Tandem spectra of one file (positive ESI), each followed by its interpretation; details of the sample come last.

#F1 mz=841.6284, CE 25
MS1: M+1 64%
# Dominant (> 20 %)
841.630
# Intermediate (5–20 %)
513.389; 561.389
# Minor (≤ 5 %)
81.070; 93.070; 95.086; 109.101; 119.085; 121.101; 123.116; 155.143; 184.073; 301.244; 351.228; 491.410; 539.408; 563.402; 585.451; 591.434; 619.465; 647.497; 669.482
Small ions: 95.086 C7H11+, 93.070 C7H9+, 81.070 C6H9+. No formula scored well. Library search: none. RT = 13.9 min

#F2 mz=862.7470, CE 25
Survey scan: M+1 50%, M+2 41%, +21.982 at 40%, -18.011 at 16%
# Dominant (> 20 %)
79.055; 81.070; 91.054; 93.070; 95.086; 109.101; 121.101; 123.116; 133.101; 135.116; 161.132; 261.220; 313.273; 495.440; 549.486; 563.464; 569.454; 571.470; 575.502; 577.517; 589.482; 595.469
Ion formula C53H100NO7+; adduct and structure open. Class: Glycerolipids. A better scan would help confirm this. RT = 13.8 min

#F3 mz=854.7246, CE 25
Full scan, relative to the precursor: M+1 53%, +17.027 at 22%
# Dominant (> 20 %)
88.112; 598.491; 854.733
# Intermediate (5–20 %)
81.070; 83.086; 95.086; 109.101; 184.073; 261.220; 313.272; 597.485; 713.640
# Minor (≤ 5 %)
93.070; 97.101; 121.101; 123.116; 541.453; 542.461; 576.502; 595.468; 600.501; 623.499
Small ions: 95.086 C7H11+, 88.112 C5H14N+, 81.070 C6H9+. No formula scored well. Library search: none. RT = 13.8 min

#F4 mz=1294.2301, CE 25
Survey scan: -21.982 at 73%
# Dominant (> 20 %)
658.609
Ion formula C82H162N2NaO6+; adduct and structure open. This ion alone may not settle the call. Much of the strong signal is not assigned to this ion. RT = 13.9 min

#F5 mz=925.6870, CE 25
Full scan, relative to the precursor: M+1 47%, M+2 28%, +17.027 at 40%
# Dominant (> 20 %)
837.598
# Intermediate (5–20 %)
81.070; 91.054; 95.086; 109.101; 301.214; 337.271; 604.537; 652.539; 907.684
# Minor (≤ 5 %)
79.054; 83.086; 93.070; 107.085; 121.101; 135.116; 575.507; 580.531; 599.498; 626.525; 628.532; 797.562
Best ion formula, uncertain: C55H98KO8+. This ion alone may not settle the call. RT = 13.8 min

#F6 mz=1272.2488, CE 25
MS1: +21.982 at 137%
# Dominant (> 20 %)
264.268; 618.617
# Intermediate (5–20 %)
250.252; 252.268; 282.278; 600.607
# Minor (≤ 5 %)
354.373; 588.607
Peaks explained: 282.278 C18H36NO+, 264.268 C18H34N+. Best ion formula, uncertain: C82H163N2O6+. RT = 13.9 min

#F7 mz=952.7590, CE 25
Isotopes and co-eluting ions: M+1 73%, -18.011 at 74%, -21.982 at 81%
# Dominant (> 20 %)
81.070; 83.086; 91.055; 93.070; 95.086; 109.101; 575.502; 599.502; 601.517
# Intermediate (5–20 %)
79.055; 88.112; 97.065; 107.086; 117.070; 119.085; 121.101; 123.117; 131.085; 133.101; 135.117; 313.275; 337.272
Small ions: 109.101 C8H13+, 95.086 C7H11+, 81.070 C6H9+. No formula scored well. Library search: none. RT = 13.7 min

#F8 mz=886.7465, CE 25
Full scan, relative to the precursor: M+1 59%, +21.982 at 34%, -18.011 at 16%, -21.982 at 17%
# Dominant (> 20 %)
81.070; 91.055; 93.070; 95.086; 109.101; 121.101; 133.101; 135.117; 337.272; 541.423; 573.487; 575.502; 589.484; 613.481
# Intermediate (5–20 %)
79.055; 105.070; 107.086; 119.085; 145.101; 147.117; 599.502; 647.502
Best ion formula, uncertain: C55H100NO7+. RT = 13.8 min

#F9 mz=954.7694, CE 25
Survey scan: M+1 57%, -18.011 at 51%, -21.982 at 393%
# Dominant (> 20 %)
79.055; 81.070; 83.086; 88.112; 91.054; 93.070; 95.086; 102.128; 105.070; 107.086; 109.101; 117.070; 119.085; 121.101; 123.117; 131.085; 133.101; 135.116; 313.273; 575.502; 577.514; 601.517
Best ion formula, uncertain: C59H104NO8+. A better scan would help confirm this. RT = 13.9 min

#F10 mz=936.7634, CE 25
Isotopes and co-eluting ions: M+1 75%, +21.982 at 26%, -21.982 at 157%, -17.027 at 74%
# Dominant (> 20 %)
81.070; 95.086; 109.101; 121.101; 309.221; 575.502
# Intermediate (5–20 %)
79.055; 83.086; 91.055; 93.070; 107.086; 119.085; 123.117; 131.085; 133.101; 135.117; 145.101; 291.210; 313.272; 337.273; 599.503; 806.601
Best ion formula, uncertain: C59H102NO7+. RT = 13.7 min

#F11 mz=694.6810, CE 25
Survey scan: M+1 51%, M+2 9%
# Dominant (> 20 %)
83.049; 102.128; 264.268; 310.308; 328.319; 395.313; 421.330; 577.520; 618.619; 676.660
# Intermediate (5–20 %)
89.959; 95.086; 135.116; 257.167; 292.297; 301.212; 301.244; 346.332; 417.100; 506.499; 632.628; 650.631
Small ions: 102.128 C6H16N+, 95.086 C7H11+, 83.049 C5H7O+. No formula scored well. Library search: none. RT = 13.8 min

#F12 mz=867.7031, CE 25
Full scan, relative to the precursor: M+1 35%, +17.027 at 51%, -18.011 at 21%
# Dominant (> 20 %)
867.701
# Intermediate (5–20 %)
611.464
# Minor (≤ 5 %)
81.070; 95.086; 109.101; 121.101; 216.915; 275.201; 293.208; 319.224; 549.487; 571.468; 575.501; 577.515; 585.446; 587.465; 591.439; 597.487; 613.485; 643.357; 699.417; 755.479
Best ion formula, uncertain: C53H96NaO7+. RT = 13.9 min

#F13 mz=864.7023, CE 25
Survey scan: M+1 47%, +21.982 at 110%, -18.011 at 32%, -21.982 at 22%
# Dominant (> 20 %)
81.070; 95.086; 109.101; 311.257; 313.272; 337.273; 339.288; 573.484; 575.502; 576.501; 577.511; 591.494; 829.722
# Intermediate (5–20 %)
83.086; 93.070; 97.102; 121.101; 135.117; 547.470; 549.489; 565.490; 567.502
Small ions: 109.101 C8H13+, 95.086 C7H11+, 81.070 C6H9+. No formula scored well. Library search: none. RT = 13.9 min

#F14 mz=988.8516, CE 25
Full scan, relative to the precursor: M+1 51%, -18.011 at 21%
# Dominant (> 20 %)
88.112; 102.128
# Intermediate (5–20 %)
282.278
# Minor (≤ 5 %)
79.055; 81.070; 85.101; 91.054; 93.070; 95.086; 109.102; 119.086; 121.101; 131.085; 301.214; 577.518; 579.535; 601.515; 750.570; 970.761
Small ions: 102.128 C6H16N+, 88.112 C5H14N+. No formula scored well. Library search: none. RT = 13.9 min

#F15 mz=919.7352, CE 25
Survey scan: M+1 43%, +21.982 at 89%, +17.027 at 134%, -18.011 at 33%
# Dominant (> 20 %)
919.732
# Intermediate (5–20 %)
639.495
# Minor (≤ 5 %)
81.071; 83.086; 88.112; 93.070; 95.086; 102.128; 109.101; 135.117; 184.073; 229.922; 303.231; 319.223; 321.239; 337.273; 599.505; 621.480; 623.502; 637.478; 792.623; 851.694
Small ions: 102.128 C6H16N+, 95.086 C7H11+, 81.071 C6H9+. No formula scored well. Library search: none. RT = 13.7 min

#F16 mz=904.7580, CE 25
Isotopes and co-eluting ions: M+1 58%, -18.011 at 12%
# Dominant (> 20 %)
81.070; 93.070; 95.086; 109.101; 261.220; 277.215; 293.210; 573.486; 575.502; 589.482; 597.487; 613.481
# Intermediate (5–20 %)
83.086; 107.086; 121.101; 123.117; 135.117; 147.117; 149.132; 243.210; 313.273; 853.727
Best ion formula, uncertain: C55H102NO8+. RT = 13.9 min

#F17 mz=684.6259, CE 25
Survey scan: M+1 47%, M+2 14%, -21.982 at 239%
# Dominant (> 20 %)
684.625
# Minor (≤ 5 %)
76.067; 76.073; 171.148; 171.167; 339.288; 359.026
Ion formula C43H83NNaO3+; adduct and structure open. This ion alone may not settle the call. RT = 13.7 min

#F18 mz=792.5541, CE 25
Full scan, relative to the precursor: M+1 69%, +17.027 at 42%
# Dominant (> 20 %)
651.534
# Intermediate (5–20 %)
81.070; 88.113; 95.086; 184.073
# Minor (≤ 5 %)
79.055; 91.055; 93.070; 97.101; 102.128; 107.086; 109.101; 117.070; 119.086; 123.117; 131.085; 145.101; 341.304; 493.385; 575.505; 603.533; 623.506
Ion formula C45H79NO8P+; adduct and structure open. RT = 13.9 min

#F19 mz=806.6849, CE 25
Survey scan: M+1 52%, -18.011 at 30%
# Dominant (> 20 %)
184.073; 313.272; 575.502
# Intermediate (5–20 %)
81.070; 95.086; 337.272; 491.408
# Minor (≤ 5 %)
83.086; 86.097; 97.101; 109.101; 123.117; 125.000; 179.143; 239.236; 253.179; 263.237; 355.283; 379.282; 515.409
Small ions: 95.086 C7H11+, 81.070 C6H9+. No formula scored well. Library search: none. RT = 13.8 min

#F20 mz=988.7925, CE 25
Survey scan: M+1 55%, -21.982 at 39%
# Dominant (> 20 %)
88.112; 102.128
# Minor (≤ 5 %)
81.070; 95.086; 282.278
Small ions: 102.128 C6H16N+, 88.112 C5H14N+. No formula scored well. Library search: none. RT = 13.9 min

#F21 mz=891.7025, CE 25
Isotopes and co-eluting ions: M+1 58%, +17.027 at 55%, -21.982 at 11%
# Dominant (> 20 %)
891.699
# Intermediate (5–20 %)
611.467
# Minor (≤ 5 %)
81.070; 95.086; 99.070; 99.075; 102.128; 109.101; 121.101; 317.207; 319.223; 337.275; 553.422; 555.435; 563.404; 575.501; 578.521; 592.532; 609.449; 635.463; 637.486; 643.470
Small ions: 102.128 C6H16N+, 95.086 C7H11+, 81.070 C6H9+. No formula scored well. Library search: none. RT = 13.7 min

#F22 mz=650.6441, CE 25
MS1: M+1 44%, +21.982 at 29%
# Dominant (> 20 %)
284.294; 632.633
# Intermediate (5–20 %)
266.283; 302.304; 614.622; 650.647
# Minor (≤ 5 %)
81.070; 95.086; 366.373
Fragment formulas: 632.633 C42H82NO2+, 614.622 C42H80NO+. Tentatively the lipid Cer 42:1;O2 (C42H83NO3, [M+H]+). RT = 13.7 min

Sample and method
Acquired on: Thermo Q Exactive Plus Orbitrap
Study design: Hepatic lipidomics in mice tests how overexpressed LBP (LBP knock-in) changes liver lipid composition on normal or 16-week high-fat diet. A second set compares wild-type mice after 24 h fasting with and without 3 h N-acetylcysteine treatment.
Sample: method: positive mode, reversed phase C18; run type: pooled QC; material: Liver; chromatography: Reversed phase; ACQUITY UPLC CSH C18 (100 x 2.1mm,1.7um)
Project: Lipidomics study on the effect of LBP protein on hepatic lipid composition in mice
